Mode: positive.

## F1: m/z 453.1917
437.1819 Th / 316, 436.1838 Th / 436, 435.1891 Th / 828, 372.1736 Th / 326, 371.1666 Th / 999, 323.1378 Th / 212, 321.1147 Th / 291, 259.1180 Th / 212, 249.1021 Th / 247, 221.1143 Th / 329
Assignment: [M+H]+ of C26H29ClN2O3; a weak lead is Ambiguine D isonitrile, [C-]#[N+]C12C3OC3C(C)(C)C3=Nc4cccc5c4C3(O)C1(O)C(CC(Cl)C2(C)C=C)C5(C)C or something close to it. A better scan would help confirm this. (p = 0.61). RT 5.0 min.
Structure candidates for C26H29ClN2O3 [M+H]+, most likely first: Ambiguine D isonitrile, [C-]#[N+]C12C3OC3C(C)(C)C3=Nc4cccc5c4C3(O)C1(O)C(CC(Cl)C2(C)C=C)C5(C)C: 0.33 | something else: 0.67
Peak assignments: 372.1736 C22H27ClNO2+ (C4H3NO lost) | 323.1378 C19H19N2O3+ | 321.1147 C20H18ClN2+

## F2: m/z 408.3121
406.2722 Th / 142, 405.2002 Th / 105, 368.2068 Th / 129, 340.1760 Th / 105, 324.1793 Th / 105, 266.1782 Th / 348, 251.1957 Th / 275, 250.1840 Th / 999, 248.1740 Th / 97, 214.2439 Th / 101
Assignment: Tentative composition C24H42NO4+. A better scan would help confirm this. Much of the strong signal is not assigned to this ion. RT 5.1 min.

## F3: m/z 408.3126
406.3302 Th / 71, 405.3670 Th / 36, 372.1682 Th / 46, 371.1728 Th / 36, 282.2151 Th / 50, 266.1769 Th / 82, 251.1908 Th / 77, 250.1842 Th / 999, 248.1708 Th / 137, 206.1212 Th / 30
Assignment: Tentative composition C24H42NO4+. A better scan would help confirm this. Much of the strong signal is not assigned to this ion. RT 5.1 min.

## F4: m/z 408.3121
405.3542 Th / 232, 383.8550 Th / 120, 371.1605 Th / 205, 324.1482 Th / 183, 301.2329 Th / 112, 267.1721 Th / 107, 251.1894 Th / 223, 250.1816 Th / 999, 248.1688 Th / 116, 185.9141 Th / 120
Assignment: Tentative composition C24H42NO4+. (p = 0.86). RT 5.1 min.
Peak assignments: 250.1816 C15H24NO2+

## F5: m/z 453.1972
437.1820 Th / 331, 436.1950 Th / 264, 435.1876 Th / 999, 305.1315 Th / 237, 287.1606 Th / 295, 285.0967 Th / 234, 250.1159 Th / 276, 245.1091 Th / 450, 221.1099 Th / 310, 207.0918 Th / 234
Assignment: Tentative composition C26H30ClN2O3+. (p = 0.75). RT 5.2 min.
Peak assignments: 221.1099 C14H18Cl+

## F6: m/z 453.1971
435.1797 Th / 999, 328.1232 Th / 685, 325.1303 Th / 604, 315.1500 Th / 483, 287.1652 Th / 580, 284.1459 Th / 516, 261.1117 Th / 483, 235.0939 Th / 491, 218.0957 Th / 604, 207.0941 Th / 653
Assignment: Tentative composition C26H30ClN2O3+. A better scan would help confirm this. (p = 0.73). RT 5.2 min.
Peak assignments: 325.1303 C16H22ClN2O3+ | 287.1652 C18H23O3+ | 207.0941 C13H16Cl+

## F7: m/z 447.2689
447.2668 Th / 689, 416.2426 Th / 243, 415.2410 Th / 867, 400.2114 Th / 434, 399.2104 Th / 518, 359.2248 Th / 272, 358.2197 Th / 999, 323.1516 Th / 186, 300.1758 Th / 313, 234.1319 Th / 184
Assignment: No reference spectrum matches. No formula scored well. Losses from the precursor: CH4O to 415.2410. RT 5.3 min.

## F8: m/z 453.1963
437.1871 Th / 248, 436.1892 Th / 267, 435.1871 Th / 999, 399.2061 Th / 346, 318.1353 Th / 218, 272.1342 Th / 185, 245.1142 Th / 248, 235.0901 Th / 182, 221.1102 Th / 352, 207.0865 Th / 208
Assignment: Tentative composition C26H30ClN2O3+. Likely class: Tetralins. (p = 0.75). RT 5.4 min.
Peak assignments: 399.2061 C26H27N2O2+ (H3ClO lost) | 235.0901 C14H16ClO+ | 221.1102 C14H18Cl+

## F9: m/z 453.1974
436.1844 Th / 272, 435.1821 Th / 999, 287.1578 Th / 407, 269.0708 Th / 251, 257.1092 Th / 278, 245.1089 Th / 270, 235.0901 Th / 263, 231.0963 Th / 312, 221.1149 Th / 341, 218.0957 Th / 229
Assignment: Tentative composition C26H30ClN2O3+. (p = 0.65). RT 5.4 min.
Structure candidates for C26H29ClN2O3 [M+H]+, most likely first: Ambiguine D isonitrile, [C-]#[N+]C12C3OC3C(C)(C)C3=Nc4cccc5c4C3(O)C1(O)C(CC(Cl)C2(C)C=C)C5(C)C: 0.43 | something else: 0.57
Peak assignments: 435.1821 C26H28ClN2O2+ (H2O lost) | 287.1578 C19H24Cl+ | 235.0901 C14H16ClO+

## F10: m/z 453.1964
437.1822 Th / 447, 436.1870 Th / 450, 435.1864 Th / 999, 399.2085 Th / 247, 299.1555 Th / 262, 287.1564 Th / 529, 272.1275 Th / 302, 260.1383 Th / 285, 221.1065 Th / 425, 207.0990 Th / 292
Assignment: Likely Ambiguine D isonitrile, [C-]#[N+]C12C3OC3C(C)(C)C3=Nc4cccc5c4C3(O)C1(O)C(CC(Cl)C2(C)C=C)C5(C)C or a close isomer (C26H29ClN2O3, [M+H]+). (p = 0.75). RT 5.4 min.
Structure candidates for C26H29ClN2O3 [M+H]+, most likely first: Ambiguine D isonitrile, [C-]#[N+]C12C3OC3C(C)(C)C3=Nc4cccc5c4C3(O)C1(O)C(CC(Cl)C2(C)C=C)C5(C)C: 0.47 | something else: 0.53
Peak assignments: 435.1864 C26H28ClN2O2+ (H2O lost) | 399.2085 C26H27N2O2+ (H3ClO lost) | 272.1275 C16H18NO3+

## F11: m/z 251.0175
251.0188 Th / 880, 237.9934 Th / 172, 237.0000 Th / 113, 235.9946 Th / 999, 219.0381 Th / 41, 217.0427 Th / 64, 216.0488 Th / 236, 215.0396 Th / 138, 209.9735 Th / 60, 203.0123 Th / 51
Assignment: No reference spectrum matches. Candidate ion formulas, none certain: C9H13Cl2N2S+, score 0.20. Losses from the precursor: HCl to 215.0396. RT 5.4 min.

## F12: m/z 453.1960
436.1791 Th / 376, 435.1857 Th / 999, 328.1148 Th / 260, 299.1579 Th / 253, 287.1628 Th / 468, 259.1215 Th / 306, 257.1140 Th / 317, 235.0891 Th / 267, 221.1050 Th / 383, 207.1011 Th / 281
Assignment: Likely Ambiguine D isonitrile, [C-]#[N+]C12C3OC3C(C)(C)C3=Nc4cccc5c4C3(O)C1(O)C(CC(Cl)C2(C)C=C)C5(C)C (C26H29ClN2O3, [M+H]+). (p = 0.82). RT 5.4 min.
Structure candidates for C26H29ClN2O3 [M+H]+, most likely first: Ambiguine D isonitrile, [C-]#[N+]C12C3OC3C(C)(C)C3=Nc4cccc5c4C3(O)C1(O)C(CC(Cl)C2(C)C=C)C5(C)C: 0.82 | something else: 0.18
Peak assignments: 435.1857 C26H28ClN2O2+ (H2O lost) | 299.1579 C20H24Cl+ | 287.1628 C18H23O3+ | 235.0891 C14H16ClO+ | 221.1050 C9H18ClN2O2+ | 207.1011 C12H15O3+

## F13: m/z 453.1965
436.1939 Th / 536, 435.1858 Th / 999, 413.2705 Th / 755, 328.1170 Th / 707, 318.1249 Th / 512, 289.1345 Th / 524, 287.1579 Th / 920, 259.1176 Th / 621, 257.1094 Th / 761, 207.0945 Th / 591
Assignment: Likely Ambiguine D isonitrile, [C-]#[N+]C12C3OC3C(C)(C)C3=Nc4cccc5c4C3(O)C1(O)C(CC(Cl)C2(C)C=C)C5(C)C or a close isomer (C26H29ClN2O3, [M+H]+). Likely class: Tetralins. (p = 0.75). RT 5.5 min.
Structure candidates for C26H29ClN2O3 [M+H]+, most likely first: Ambiguine D isonitrile, [C-]#[N+]C12C3OC3C(C)(C)C3=Nc4cccc5c4C3(O)C1(O)C(CC(Cl)C2(C)C=C)C5(C)C: 0.43 | something else: 0.57
Peak assignments: 435.1858 C26H28ClN2O2+ (H2O lost) | 318.1249 C18H21ClNO2+ | 287.1579 C19H24Cl+ | 207.0945 C13H16Cl+

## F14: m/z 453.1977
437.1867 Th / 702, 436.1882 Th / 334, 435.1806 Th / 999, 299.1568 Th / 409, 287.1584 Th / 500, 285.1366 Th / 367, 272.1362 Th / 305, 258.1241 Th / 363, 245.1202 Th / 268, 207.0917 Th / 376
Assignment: Likely Ambiguine D isonitrile, [C-]#[N+]C12C3OC3C(C)(C)C3=Nc4cccc5c4C3(O)C1(O)C(CC(Cl)C2(C)C=C)C5(C)C or a close isomer (C26H29ClN2O3, [M+H]+). (p = 0.71). RT 5.5 min.
Structure candidates for C26H29ClN2O3 [M+H]+, most likely first: Ambiguine D isonitrile, [C-]#[N+]C12C3OC3C(C)(C)C3=Nc4cccc5c4C3(O)C1(O)C(CC(Cl)C2(C)C=C)C5(C)C: 0.43 | something else: 0.57
Peak assignments: 435.1806 C26H28ClN2O2+ (H2O lost) | 299.1568 C20H24Cl+ | 287.1584 C19H24Cl+ | 258.1241 C13H21ClNO2+ | 207.0917 C14H11N2+

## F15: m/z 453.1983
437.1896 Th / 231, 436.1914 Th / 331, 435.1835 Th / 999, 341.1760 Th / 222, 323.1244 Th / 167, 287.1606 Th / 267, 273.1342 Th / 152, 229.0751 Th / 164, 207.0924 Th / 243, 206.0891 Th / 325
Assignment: [M+H]+ of C26H29ClN2O3; a weak lead is Ambiguine D isonitrile, [C-]#[N+]C12C3OC3C(C)(C)C3=Nc4cccc5c4C3(O)C1(O)C(CC(Cl)C2(C)C=C)C5(C)C or something close to it. A better scan would help confirm this. (p = 0.69). RT 5.5 min.
Structure candidates for C26H29ClN2O3 [M+H]+, most likely first: Ambiguine D isonitrile, [C-]#[N+]C12C3OC3C(C)(C)C3=Nc4cccc5c4C3(O)C1(O)C(CC(Cl)C2(C)C=C)C5(C)C: 0.27 | something else: 0.73
Peak assignments: 435.1835 C26H28ClN2O2+ (H2O lost) | 341.1760 C21H26ClN2+ | 273.1342 C13H22ClN2O2+

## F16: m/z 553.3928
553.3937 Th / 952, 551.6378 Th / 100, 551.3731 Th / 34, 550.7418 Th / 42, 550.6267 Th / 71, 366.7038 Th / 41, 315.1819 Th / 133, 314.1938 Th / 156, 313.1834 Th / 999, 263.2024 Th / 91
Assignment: Tentative composition C30H58NaO5S+. (p = 0.67). RT 6.0 min.
Structure candidates for C30H58O5S [M+Na]+, most likely first: Didodecyl 3,3'-sulphinylbispropionate, CCCCCCCCCCCCOC(=O)CC[S+]([O-])CCC(=O)OCCCCCCCCCCCC: 0.34 | something else: 0.66

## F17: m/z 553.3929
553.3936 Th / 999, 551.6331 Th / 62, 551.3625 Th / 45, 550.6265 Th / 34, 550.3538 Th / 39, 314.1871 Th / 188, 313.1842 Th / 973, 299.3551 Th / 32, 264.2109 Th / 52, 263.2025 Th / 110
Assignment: Tentative composition C30H58NaO5S+. (p = 0.71). RT 6.0 min.
Structure candidates for C30H58O5S [M+Na]+, most likely first: Didodecyl 3,3'-sulphinylbispropionate, CCCCCCCCCCCCOC(=O)CC[S+]([O-])CCC(=O)OCCCCCCCCCCCC: 0.37 | something else: 0.63
Peak assignments: 553.3936 C30H58NaO5S+ (precursor) | 313.1842 C17H29O3S+

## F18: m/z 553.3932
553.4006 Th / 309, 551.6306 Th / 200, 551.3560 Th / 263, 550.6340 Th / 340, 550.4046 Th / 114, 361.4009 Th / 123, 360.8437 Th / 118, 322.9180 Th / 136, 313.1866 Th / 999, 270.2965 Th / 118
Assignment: Tentative composition C30H58NaO5S+. A better scan would help confirm this. Much of the strong signal is not assigned to this ion. RT 6.0 min.

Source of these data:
Acquired on: microQTOF
Material: Ambiguine D isonitrile
Run type: standard
Method: microQTOF
Study: Freshwater Cyanobacteria Standards University of Hawaii at Manoa
MassIVE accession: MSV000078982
